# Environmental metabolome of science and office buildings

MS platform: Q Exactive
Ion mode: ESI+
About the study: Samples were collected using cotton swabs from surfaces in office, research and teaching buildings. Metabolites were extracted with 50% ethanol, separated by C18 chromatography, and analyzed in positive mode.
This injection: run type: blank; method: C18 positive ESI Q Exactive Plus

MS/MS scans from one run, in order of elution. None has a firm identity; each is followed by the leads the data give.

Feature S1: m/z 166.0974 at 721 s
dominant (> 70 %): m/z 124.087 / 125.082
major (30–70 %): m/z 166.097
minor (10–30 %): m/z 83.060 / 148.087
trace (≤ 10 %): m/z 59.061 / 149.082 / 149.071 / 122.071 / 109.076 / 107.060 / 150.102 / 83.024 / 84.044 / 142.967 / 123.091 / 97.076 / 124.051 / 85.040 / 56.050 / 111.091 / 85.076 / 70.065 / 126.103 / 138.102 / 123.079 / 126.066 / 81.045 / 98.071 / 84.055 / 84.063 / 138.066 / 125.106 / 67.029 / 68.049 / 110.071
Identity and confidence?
Likely formula C8H11N3O ([M+H]+, ion C8H12N3O+).
Chance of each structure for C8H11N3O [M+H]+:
0.09 N-(2,5-dimethylpyrimidin-4-yl)acetamide, CC(=O)Nc1nc(C)ncc1C (in silico)
0.04 CC(=O)Nc1cnc(C)nc1C (in silico)
0.04 CC(=O)Nc1nc(C)cnc1C (in silico)
0.83 none of these
Fragment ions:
166.097 C8H12N3O+ (precursor)
149.071 C8H9N2O+
148.087 C8H10N3+
124.087 C6H10N3+
122.071 C6H8N3+
109.076 C6H9N2+
107.060 C6H7N2+
84.044 C4H6NO+
83.060 C4H7N2+
83.024 C3H3N2O+
59.061 C2H7N2+

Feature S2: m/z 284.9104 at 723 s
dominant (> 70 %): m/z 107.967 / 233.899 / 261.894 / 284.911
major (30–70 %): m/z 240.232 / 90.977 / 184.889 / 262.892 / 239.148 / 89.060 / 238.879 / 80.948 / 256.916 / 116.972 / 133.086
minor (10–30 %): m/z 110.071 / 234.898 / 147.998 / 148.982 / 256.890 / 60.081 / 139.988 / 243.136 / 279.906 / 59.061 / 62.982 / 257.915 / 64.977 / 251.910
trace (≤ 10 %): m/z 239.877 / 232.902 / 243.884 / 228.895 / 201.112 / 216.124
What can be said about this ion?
Likely inorganic or metal-containing ion.

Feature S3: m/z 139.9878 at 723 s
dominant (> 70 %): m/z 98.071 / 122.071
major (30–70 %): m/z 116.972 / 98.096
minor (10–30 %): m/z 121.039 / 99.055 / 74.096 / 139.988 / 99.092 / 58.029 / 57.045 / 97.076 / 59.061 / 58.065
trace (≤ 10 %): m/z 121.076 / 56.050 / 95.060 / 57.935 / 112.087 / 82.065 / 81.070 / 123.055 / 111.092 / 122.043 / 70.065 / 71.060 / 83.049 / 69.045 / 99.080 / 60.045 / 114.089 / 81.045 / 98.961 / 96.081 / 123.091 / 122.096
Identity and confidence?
Likely inorganic or metal-containing ion. This scan alone may not settle the call.
